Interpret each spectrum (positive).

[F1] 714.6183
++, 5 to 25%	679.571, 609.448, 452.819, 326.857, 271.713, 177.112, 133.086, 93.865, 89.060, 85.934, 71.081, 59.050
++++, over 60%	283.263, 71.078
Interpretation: Best ion formula, uncertain: C47H81NNaO2+. This ion alone may not settle the call. Elutes at 2.4 min. Collision energy 20.

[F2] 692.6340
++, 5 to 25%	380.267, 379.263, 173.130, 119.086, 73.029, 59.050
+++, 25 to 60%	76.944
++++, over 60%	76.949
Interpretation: Best ion formula, uncertain: C47H82NO2+. Elutes at 2.4 min. Collision energy 20.

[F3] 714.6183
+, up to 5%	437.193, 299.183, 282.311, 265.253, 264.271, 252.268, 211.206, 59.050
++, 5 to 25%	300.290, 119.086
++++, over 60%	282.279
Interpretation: Best ion formula, uncertain: C49H80NO2+. This scan alone may not settle the call. Confidence 0.70. Elutes at 1.2 min. Collision energy 20.
Peak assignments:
- m/z 119.086 C9H11+
- m/z 282.279 C18H36NO+
- m/z 300.290 C18H38NO2+

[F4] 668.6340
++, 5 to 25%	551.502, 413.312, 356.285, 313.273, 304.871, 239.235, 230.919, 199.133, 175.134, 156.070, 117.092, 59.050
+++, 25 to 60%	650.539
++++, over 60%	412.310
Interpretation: Best ion formula, uncertain: C45H82NO2+. Some main peaks are unassigned, so the spectrum may be mixed. Elutes at 2.9 min. Collision energy 20.

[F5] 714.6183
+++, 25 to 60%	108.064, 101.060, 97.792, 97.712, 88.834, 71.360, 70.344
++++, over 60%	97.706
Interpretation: Best ion formula, uncertain: C47H81NNaO2+. This ion alone may not settle the call. Some main peaks are unassigned, so the spectrum may be mixed. Elutes at 1.7 min. Collision energy 20.

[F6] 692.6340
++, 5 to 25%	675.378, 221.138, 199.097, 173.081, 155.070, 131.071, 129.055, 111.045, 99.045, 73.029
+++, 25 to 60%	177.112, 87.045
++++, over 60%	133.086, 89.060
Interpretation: Best ion formula, uncertain: C47H82NO2+. This scan alone may not settle the call. Some main peaks are unassigned, so the spectrum may be mixed. Elutes at 1.0 min. Collision energy 20.

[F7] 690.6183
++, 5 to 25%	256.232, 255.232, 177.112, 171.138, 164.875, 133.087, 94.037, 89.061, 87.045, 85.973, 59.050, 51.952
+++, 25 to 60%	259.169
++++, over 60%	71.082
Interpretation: Best ion formula, uncertain: C47H80NO2+. This scan alone may not settle the call. Some main peaks are unassigned, so the spectrum may be mixed. Elutes at 1.7 min. Collision energy 20.

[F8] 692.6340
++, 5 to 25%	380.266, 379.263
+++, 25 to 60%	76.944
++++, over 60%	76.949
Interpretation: Best ion formula, uncertain: C47H82NO2+. Elutes at 2.9 min. Collision energy 20.

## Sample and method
Organism or sample type: Homo sapiens
Instrument: Thermo Q Exactive Plus Orbitrap
Clinical group: obese
Material: adipose tissue
Sample: depot location: Subcutaneous
Project: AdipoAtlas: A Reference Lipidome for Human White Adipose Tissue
